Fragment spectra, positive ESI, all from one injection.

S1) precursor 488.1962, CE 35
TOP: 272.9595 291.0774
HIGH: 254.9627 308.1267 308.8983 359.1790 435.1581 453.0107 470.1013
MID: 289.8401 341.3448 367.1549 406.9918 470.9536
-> Candidate ion formulas, none certain: C22H36NO7P2+ 0.21. tR 1779 s.

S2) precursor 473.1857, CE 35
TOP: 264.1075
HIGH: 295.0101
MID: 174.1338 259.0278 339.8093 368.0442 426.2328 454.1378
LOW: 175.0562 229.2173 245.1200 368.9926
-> Unknown. tR 1498 s.

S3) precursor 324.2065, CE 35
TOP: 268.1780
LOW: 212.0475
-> Best ion formula, uncertain: C20H26N3O+. This scan alone may not settle the call. Much of the strong signal is not assigned to this ion. tR 2054 s.

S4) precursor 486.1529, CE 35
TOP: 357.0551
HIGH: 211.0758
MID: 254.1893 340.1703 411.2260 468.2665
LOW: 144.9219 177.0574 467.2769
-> Candidate ion formulas, none certain: C28H24NO7+ 0.11. tR 2423 s.

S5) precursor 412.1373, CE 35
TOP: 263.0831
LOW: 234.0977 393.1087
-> Candidate ion formulas, none certain: C20H23NNaO7+ 0.22. tR 1216 s.

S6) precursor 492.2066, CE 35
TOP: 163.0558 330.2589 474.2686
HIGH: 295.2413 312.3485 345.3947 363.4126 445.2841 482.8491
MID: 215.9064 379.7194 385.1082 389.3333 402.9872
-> Best ion formula, uncertain: C21H34NO12+. Much of the strong signal is not assigned to this ion. tR 2226 s.

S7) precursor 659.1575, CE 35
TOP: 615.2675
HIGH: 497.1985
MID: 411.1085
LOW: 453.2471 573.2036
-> Best ion formula, uncertain: C26H36KO17+. This ion alone may not settle the call. Much of the strong signal is not assigned to this ion. tR 2586 s.

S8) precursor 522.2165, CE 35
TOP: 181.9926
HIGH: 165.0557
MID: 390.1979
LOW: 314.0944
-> Candidate ion formulas, none certain: C26H38NO6P2+ 0.45. tR 1441 s.

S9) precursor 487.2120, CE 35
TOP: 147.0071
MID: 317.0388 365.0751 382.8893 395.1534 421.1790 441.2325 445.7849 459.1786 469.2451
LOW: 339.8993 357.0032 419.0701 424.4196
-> Candidate ion formulas, none certain: C30H31O6+ 0.22. tR 1337 s.

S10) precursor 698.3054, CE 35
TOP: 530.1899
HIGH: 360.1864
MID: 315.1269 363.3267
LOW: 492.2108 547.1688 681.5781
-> Candidate ion formulas, none certain: C30H52NO15S+ 0.13. tR 1240 s.

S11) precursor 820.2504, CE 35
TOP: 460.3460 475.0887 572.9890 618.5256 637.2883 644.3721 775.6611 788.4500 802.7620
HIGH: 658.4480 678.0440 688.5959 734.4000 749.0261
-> C34H46NO22+; most likely C34H42O22 as [M+NH4]+. No structure assigned. Much of the strong signal is not assigned to this ion. tR 1537 s.

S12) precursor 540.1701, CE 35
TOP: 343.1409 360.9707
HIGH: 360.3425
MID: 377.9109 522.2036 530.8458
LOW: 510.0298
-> Candidate ion formulas, none certain: C24H30NO13+ 0.15. tR 2513 s.

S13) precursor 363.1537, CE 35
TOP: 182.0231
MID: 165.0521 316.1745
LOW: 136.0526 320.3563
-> Not annotated. tR 1437 s.

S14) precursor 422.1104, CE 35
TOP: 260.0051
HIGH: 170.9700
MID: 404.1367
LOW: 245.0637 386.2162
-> Candidate ion formulas, none certain: C14H27NNaO8P2+ 0.23. tR 1536 s.

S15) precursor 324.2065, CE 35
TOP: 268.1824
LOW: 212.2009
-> Best ion formula, uncertain: C20H26N3O+. Confidence 0.68. tR 1871 s.
Peak assignments: m/z 268.1824 C19H24O+•

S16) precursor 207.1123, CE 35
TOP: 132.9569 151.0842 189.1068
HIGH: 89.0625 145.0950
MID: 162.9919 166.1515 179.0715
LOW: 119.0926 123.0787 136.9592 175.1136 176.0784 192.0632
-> Best ion formula, uncertain: C11H15N2O2+. Much of the strong signal is not assigned to this ion. tR 1739 s.

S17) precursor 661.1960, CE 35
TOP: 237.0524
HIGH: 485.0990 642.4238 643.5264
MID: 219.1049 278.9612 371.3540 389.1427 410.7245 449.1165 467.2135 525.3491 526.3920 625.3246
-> Candidate ion formulas, none certain: C22H38N4O17P+ 0.10. tR 2165 s.

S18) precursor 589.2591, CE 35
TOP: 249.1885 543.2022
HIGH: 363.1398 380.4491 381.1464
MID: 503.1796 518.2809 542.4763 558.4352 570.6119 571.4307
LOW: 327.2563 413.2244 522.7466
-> Unassigned. tR 2338 s.

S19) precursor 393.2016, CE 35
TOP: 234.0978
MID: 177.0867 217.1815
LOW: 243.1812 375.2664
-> Candidate ion formulas, none certain: C20H29N2O6+ 0.48. tR 2160 s.

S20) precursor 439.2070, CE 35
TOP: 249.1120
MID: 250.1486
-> Candidate ion formulas, none certain: C17H37NaO9P+ 0.13. tR 1941 s.

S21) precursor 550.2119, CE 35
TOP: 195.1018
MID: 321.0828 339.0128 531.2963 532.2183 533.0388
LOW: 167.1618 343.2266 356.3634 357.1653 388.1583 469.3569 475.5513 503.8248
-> Candidate ion formulas, none certain: C23H36NO14+ 0.17. tR 2524 s.

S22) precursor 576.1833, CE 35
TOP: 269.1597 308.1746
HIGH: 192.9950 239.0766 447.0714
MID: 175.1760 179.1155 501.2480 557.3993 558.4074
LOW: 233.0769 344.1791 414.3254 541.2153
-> Candidate ion formulas, none certain: C27H34N3O7S2+ 0.10. tR 1811 s.

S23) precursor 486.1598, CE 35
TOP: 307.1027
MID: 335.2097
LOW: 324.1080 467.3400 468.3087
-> Candidate ion formulas, none certain: C21H28NO12+ 0.54. If right, neutral C21H24O12, [M+NH4]+. tR 2362 s.

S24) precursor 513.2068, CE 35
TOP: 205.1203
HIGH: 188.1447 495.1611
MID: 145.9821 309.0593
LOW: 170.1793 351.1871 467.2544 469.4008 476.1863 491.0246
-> Not annotated. tR 1996 s.

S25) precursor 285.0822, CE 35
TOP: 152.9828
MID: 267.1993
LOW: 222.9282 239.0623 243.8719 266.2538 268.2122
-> Candidate ion formulas, none certain: C10H21O5S2+ 0.23. tR 1597 s.

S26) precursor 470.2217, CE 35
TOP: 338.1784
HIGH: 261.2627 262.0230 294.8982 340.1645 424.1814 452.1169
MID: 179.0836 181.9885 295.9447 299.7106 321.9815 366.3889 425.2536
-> Mass differences fit C5H8O4 to 338.1784. The spectrum may be mixed. tR 1122 s.

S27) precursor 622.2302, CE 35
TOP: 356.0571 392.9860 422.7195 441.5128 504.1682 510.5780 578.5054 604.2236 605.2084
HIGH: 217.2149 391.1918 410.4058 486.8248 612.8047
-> Unassigned. tR 1633 s.

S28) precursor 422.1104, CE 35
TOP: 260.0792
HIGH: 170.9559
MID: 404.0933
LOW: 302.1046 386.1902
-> Candidate ion formulas, none certain: C18H21N3O7P+ 0.65. If right, neutral C18H20N3O7P, [M+H]+. tR 1421 s.

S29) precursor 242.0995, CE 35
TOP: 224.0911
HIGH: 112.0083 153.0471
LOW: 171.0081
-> Best ion formula, uncertain: C9H17NNaO5+. This ion alone may not settle the call. tR 1802 s.

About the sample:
Listed for the study as a whole: Petroselinum crispum, blank sample
Mass spectrometer: LTQ-FT (Thermo Fisher Scientific)
Run details: treatment: cultivation shelf grown; tissue: root; cultivar: Paramount
Data set: LC-MS analysis of parsley
